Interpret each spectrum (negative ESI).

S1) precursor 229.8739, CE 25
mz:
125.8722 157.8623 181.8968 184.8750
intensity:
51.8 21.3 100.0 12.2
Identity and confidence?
Reads as inorganic or metal-containing ion. (p = 0.80). Observed at 6.4 min.

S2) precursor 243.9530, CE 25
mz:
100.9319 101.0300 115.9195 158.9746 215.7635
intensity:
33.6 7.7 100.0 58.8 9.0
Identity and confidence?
Reads as inorganic or metal-containing ion. (p = 0.80). Observed at 6.4 min.

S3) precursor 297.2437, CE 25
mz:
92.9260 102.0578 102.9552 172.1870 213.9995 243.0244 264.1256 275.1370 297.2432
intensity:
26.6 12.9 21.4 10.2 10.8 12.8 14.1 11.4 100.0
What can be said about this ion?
Ion formula probably C18H33O3-. Observed at 6.4 min.

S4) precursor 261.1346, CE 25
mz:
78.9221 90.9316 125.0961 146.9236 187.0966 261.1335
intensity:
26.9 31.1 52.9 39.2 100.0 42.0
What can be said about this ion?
Ion formula probably C12H21O6-. Observed at 6.3 min.

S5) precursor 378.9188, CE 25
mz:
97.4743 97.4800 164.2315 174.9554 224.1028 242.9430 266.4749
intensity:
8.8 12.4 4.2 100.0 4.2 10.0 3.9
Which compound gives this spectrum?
Reads as inorganic or metal-containing ion. This scan alone may not settle the call. (p = 0.78). Observed at 6.4 min.

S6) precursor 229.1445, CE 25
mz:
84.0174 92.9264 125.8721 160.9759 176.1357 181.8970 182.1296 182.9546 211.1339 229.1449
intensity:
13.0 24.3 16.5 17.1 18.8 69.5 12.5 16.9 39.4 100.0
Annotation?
Mass differences fit H2O to 211.1339. Ion formula probably C12H21O4-. Much of the strong signal is not assigned to this ion. Observed at 6.4 min.

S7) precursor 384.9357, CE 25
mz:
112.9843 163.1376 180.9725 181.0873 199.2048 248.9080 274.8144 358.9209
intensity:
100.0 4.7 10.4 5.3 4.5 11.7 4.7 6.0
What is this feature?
Reads as salt cluster ion (C6O6F9Na2-). (p = 0.94). Observed at 6.4 min.

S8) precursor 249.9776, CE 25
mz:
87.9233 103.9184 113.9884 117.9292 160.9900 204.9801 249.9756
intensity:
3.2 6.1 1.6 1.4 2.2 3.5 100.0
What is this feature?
Reads as inorganic or metal-containing ion. This scan alone may not settle the call. (p = 0.78). Observed at 6.5 min.

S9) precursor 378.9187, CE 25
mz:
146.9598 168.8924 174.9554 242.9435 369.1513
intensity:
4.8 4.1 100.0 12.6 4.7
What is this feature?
Reads as inorganic or metal-containing ion. (p = 0.80). Observed at 6.5 min.

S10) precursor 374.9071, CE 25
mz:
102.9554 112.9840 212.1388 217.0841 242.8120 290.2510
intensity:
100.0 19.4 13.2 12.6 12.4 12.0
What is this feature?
Reads as salt cluster ion (C5H5O10ClNa5-). This scan alone may not settle the call. (p = 0.95). Observed at 6.5 min.

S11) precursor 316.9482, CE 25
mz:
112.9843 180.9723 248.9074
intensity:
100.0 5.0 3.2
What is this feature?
Reads as inorganic or metal-containing ion. (p = 0.80). Observed at 6.5 min.

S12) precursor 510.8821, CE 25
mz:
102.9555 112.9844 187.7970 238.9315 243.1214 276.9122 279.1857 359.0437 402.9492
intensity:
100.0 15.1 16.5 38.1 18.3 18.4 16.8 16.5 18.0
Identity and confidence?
Reads as inorganic or metal-containing ion. This scan alone may not settle the call. (p = 0.78). Observed at 6.4 min.

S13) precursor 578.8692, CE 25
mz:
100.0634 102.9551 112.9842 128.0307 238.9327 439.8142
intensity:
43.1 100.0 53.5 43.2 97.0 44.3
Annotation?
Reads as salt cluster ion (C8H8O16ClNa8-). This scan alone may not settle the call. (p = 0.72). Observed at 6.5 min.

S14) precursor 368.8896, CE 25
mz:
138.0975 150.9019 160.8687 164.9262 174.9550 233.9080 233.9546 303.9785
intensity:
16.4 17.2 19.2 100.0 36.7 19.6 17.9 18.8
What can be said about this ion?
Reads as inorganic or metal-containing ion. (p = 0.65). Observed at 6.4 min.

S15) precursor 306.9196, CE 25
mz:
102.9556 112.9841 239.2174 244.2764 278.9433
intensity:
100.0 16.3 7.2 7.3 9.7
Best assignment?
Reads as inorganic or metal-containing ion. (p = 0.65). Observed at 6.4 min.

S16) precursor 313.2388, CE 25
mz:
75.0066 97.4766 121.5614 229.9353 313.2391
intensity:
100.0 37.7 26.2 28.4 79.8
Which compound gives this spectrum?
Ion formula probably C18H33O4-. This scan alone may not settle the call. Much of the strong signal is not assigned to this ion. Observed at 6.4 min.

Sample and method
Source: Homo sapiens
Mass spectrometer: Thermo Q Exactive Orbitrap
Sample metadata: a blank or control run
Extract: methanol-chloroform lipid extraction
Strain: RCC4
Genotype: control shRNA (shNC)
Medium: DMEM with 10% fetal bovine serum
Method: negative ion mode
Material: renal cancer cells
Data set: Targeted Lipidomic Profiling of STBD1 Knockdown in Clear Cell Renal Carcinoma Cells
